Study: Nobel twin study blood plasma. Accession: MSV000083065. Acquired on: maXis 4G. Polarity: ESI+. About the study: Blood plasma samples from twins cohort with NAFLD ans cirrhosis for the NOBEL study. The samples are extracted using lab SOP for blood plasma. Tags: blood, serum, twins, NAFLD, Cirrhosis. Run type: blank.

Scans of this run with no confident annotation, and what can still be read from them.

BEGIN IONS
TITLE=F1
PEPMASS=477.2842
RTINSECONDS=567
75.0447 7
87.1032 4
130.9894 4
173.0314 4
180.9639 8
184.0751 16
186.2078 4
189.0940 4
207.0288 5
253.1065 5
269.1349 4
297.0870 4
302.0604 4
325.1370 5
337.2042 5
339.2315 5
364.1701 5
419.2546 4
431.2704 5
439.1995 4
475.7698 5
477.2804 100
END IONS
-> Formula: undetermined. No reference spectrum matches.

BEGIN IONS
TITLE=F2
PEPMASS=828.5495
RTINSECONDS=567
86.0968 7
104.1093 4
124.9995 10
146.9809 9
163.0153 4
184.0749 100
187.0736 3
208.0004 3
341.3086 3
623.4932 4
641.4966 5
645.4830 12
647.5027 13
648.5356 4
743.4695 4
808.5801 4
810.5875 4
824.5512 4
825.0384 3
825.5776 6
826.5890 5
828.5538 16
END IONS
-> Composition C46H80NNaO8P+; not identified further. Class: Glycerophospholipids. A better scan would help confirm this. Confidence 0.96.
Peak formulas, by exact mass: 86.0968 C5H12N+; 146.9809 C2H5NaO4P+; 184.0749 C12H10NO+; 828.5538 precursor

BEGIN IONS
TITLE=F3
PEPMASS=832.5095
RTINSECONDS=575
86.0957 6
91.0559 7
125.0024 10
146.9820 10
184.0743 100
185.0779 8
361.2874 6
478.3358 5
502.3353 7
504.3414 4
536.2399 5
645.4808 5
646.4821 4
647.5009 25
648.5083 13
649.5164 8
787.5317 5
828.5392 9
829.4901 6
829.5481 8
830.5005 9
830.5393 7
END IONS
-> Ion C46H75NO10P+, likely [M+H]+ of C46H74NO10P; structure open. Confidence 0.75.
Peak formulas, by exact mass: 86.0957 C5H12N+; 184.0743 C5H15NO4P+; 536.2399 C27H39NO8P+; 649.5164 C43H69O4+

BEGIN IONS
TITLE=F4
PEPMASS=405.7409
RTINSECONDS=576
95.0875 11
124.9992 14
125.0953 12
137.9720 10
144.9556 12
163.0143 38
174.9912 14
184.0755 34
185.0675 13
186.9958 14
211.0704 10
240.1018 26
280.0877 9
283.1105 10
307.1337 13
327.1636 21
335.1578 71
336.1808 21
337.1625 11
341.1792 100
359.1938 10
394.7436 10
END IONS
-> Formula: undetermined. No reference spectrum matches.

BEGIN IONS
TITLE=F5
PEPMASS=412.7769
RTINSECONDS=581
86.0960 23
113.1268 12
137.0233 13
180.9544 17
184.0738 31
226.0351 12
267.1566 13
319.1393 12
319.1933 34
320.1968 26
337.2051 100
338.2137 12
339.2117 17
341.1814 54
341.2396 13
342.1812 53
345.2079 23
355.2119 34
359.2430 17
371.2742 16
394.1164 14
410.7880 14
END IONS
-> Formula: undetermined. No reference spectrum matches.

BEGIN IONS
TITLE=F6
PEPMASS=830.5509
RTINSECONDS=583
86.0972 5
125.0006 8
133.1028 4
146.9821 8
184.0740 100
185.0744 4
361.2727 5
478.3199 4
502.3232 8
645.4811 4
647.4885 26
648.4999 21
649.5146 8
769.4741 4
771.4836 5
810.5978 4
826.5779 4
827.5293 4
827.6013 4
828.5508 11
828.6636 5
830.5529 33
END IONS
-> Ion C44H81NO11P+, likely [M+H]+ of C44H80NO11P; structure open. A better scan would help confirm this. Confidence 0.79.
Peak formulas, by exact mass: 86.0972 C5H12N+; 125.0006 C2H6O4P+; 184.0740 C5H15NO4P+; 361.2727 C23H37O3+; 647.4885 C39H67O7+; 648.4999 C42H66NO4+; 649.5146 C36H74O7P+; 771.4836 C41H72O11P+; 830.5529 precursor

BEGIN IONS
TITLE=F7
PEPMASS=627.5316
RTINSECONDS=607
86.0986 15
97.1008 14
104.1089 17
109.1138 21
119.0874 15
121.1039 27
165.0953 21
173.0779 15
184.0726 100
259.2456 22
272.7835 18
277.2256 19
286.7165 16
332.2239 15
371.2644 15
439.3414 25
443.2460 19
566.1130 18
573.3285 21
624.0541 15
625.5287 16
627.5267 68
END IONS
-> Formula: undetermined. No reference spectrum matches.

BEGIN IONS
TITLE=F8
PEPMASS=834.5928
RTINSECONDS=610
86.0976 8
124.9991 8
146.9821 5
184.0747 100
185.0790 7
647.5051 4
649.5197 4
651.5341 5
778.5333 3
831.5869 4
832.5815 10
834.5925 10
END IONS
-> Tentatively the lipid PC 40:7 (C48H82NO8P, [M+H]+). What was isolated is the M+2 isotope of that ion. Confidence 0.66.

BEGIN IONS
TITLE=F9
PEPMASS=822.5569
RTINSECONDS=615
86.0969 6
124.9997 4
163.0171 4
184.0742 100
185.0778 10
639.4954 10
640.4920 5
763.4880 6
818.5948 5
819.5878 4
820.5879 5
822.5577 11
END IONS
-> Best ion formula, uncertain: C44H82NNaO9P+. This ion alone may not settle the call. Confidence 0.66.
Peak formulas, by exact mass: 86.0969 C5H12N+; 763.4880 C41H73NaO9P+; 822.5577 precursor

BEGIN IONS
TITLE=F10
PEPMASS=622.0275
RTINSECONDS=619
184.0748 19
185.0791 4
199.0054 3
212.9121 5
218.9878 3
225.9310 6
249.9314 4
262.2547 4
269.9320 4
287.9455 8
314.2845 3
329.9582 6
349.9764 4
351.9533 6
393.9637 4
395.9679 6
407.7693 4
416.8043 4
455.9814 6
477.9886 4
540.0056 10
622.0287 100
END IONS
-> Formula: undetermined. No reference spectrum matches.

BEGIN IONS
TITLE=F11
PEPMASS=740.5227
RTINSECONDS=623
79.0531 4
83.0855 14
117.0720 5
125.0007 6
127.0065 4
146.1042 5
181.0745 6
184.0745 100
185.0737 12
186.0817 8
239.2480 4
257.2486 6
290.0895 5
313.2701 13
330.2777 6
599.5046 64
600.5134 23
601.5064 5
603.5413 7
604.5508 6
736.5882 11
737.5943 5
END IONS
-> Composition C41H75NO8P+; not identified further.

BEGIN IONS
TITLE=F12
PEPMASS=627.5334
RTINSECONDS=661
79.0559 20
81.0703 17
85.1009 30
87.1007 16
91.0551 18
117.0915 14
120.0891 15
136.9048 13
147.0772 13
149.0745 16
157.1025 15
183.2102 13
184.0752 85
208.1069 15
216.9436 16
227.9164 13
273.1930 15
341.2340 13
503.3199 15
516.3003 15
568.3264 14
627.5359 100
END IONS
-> Formula: undetermined. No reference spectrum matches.

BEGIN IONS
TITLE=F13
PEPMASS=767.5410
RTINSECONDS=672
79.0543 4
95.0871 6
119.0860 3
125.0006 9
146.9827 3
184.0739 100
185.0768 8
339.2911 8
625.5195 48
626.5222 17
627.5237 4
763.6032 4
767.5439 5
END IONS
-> Best ion formula, uncertain: C43H77NO8P+. What was isolated is the M+1 isotope of that ion. Confidence 0.81.

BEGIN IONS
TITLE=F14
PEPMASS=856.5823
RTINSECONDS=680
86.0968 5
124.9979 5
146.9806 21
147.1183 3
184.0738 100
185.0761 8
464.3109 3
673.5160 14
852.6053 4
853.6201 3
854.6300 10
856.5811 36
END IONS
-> Ion C50H83NO8P+, likely [M+H]+ of C50H82NO8P; structure open. Confidence 0.78.
Peak formulas, by exact mass: 86.0968 C5H12N+; 184.0738 C5H15NO4P+; 856.5811 precursor

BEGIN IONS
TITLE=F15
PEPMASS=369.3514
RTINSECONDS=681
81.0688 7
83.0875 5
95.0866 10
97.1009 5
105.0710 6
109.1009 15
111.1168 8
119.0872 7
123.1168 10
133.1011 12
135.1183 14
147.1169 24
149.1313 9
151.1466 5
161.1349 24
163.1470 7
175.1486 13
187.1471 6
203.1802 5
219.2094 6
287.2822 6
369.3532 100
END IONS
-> Composition C27H45+; not identified further.

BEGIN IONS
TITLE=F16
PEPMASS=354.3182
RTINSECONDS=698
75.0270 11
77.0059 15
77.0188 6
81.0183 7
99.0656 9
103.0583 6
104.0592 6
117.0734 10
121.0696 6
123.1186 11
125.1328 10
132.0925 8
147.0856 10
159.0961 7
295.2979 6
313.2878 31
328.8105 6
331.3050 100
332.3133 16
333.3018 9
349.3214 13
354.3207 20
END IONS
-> Formula: undetermined. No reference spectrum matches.

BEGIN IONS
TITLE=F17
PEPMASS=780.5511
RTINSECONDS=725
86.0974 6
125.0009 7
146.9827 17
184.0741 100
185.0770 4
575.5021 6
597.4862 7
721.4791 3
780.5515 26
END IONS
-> Best ion formula, uncertain: C42H80NNaO8P+. Class: Glycerophospholipids. Confidence 0.62.
Peak formulas, by exact mass: 86.0974 C5H12N+; 146.9827 C2H5NaO4P+; 780.5515 precursor

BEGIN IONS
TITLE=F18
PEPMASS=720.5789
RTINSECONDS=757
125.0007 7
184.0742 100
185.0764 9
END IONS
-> Tentatively the lipid PC O-32:1 (C40H80NO7P, [M+H]+). What was isolated is the M+2 isotope of that ion. Confidence 0.60.

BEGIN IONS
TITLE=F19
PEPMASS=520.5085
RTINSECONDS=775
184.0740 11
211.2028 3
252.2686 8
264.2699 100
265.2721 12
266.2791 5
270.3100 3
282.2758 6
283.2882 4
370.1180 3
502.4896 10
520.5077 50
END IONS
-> Composition C34H66NO2+; not identified further. A better scan would help confirm this. Confidence 0.98.
Peak formulas, by exact mass: 252.2686 C17H34N+; 264.2699 C18H34N+; 520.5077 precursor

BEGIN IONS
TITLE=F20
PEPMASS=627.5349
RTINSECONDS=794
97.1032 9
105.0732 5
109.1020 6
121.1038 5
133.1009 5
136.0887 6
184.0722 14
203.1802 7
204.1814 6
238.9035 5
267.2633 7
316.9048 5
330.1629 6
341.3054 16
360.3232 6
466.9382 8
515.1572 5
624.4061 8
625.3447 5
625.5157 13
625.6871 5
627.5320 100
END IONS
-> Formula: undetermined. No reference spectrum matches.

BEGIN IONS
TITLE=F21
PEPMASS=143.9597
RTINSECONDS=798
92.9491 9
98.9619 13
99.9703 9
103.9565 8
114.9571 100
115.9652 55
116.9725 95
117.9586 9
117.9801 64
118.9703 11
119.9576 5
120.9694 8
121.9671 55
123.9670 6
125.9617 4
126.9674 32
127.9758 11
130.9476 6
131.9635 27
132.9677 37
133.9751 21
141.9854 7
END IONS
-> Reads as inorganic or metal-containing ion. Confidence 0.80.

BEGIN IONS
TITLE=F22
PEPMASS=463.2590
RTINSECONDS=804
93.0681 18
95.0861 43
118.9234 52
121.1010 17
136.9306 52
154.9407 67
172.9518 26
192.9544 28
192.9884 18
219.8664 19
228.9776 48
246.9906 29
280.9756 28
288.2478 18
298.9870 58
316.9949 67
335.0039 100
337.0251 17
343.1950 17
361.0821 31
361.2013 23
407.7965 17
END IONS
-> Formula: undetermined. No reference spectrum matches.
